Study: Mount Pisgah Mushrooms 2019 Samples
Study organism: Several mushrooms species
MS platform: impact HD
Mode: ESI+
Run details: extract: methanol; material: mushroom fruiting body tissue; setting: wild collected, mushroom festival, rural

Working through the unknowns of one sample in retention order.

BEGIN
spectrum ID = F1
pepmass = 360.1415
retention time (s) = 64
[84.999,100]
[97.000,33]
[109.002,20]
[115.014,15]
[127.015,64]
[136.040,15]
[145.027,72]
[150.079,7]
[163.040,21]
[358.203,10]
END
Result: Formula candidates: C15H26N3O3S2+ (score 0.14, explains 74%).

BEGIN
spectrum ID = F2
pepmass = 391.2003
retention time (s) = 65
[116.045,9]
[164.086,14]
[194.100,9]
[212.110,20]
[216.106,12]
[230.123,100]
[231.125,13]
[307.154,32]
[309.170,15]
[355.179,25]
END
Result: Mass differences fit 2 H2O to 355.179.

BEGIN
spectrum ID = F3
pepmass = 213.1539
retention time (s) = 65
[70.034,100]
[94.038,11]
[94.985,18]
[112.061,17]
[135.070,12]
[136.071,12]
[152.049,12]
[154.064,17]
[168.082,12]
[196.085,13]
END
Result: Not annotated.

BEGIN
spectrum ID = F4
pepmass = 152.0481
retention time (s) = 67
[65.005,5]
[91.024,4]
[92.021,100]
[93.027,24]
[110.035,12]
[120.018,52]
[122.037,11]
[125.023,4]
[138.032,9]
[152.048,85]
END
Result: Mass differences fit CH2O to 122.037.

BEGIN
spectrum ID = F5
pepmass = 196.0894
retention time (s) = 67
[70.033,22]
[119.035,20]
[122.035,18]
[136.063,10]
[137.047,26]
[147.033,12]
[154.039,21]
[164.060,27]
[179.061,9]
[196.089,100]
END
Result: Mass differences fit NH3 to 179.061.

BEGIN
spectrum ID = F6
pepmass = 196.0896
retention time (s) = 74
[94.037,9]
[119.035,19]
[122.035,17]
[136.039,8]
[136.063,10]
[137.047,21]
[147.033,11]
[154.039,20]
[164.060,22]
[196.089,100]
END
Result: No annotation.

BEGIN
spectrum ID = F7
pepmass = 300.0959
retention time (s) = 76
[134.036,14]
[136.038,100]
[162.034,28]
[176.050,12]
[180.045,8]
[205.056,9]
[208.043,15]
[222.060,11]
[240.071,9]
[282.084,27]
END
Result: Reads as calcium adduct ion (CaC15H20N2S+). (p = 0.58)

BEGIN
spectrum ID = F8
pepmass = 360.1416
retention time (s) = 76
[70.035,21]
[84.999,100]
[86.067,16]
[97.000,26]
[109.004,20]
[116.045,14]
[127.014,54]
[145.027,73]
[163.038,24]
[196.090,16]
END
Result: Formula candidates: C15H26N3O3S2+ (score 0.09, explains 63%).

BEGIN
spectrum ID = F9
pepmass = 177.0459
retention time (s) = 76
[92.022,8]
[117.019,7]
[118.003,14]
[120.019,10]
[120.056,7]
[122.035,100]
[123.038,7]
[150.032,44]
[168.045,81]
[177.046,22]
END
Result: Unknown.

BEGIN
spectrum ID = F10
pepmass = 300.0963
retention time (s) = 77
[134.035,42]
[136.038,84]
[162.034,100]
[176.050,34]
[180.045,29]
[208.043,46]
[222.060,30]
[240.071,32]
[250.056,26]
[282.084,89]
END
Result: Reads as calcium adduct ion (CaC15H20N2S+). (p = 0.58)

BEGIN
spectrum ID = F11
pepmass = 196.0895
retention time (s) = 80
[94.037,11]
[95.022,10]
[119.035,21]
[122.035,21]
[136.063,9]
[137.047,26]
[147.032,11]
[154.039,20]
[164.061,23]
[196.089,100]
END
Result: No confident match or formula.

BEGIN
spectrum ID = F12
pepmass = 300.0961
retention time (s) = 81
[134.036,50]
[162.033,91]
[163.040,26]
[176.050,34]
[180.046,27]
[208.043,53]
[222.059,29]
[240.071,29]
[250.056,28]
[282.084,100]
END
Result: Reads as calcium adduct ion (CaC15H20N2S+). (p = 0.58)

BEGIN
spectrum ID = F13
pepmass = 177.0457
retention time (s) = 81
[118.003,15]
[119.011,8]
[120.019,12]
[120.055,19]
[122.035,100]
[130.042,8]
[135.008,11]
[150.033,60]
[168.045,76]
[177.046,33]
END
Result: Unknown.

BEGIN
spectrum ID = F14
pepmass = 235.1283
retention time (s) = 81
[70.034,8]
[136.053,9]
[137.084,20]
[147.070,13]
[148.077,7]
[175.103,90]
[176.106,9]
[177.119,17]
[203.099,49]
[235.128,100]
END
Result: No confident match or formula.

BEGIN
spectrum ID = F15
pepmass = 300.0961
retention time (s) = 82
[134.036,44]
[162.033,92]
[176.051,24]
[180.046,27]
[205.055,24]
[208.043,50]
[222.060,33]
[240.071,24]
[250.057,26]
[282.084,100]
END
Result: Reads as calcium adduct ion (CaC15H20N2S+). (p = 0.58)

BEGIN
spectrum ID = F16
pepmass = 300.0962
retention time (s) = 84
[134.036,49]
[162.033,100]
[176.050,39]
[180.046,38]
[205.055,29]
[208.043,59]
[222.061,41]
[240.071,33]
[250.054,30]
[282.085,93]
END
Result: Reads as calcium adduct ion (CaC15H20N2S+). (p = 0.58)

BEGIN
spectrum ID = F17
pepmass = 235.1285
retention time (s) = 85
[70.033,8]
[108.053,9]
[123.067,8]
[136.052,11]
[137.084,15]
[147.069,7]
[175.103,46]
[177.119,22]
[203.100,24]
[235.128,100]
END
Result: Unassigned.

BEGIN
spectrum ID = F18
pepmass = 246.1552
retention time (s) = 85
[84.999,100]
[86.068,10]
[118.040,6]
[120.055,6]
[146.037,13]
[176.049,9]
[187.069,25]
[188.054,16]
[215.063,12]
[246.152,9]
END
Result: No confident match or formula.

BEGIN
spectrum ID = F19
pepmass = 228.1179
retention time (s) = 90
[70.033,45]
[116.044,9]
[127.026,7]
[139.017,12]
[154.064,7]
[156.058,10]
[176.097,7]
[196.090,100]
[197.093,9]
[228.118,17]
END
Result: No confident match or formula.

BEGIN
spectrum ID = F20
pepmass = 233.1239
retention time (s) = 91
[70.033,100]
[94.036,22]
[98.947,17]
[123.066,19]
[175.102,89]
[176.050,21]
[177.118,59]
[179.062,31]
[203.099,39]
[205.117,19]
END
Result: No annotation.

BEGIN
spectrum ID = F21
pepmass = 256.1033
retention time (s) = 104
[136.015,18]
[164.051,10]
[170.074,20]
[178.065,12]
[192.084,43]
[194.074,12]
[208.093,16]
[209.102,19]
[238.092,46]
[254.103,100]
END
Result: Mass differences fit H2O to 238.092.

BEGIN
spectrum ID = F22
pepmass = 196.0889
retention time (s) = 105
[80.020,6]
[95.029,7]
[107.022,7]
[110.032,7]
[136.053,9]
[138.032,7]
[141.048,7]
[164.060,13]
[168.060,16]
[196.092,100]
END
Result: No confident match or formula.

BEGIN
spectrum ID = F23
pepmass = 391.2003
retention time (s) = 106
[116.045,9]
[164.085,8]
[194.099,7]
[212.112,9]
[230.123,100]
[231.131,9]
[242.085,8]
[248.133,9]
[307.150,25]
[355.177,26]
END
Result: Mass differences fit 2 H2O to 355.177.

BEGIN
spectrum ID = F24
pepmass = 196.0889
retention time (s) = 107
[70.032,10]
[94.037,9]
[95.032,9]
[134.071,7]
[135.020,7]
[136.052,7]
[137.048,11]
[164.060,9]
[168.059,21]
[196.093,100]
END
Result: Unknown.

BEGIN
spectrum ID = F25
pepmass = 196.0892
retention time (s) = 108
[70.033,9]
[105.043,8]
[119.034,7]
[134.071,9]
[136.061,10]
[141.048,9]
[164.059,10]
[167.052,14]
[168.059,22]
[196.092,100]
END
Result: Unassigned.

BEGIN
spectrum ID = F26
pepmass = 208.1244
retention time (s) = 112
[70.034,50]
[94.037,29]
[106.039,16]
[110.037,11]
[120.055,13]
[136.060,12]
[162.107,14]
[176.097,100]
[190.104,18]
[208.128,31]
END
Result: Mass differences fit CH4O to 176.097.

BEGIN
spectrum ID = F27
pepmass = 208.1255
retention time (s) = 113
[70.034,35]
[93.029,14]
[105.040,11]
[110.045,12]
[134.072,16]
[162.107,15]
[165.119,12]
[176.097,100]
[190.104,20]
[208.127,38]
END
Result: Mass differences fit HNCO to 165.119.

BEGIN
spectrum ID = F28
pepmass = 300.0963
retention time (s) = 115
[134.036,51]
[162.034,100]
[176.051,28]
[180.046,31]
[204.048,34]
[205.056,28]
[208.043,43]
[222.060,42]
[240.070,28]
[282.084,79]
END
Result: Reads as calcium adduct ion (CaC15H20N2S+). (p = 0.58)

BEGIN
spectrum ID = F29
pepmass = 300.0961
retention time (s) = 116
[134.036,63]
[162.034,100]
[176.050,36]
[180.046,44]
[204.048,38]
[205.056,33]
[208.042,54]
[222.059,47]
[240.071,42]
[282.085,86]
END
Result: Reads as calcium adduct ion (CaC15H20N2S+). (p = 0.58)

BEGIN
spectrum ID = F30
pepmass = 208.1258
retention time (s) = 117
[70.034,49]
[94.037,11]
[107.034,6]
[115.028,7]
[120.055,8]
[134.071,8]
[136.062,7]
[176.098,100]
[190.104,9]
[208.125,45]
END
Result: Mass differences fit CH4O to 176.098.

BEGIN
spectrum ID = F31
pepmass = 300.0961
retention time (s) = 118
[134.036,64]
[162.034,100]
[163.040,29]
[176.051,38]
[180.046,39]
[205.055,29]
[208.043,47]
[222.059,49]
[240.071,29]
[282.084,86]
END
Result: Reads as calcium adduct ion (CaC15H20N2S+). (p = 0.58)

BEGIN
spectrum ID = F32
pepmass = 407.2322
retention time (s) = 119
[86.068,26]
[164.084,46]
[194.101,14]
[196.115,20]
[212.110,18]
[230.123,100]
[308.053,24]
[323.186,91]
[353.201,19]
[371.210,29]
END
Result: Mass differences fit 2 H2O to 371.210, 3 H2O to 353.201.

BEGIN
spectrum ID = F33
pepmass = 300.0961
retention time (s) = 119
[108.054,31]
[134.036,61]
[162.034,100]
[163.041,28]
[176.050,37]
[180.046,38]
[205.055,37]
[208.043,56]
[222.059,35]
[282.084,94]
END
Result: Reads as calcium adduct ion (CaC15H20N2S+). (p = 0.58)

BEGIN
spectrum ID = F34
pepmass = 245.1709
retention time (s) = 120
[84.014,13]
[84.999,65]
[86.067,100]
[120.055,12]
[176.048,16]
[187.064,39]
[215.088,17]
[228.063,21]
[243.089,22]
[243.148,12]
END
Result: No annotation.
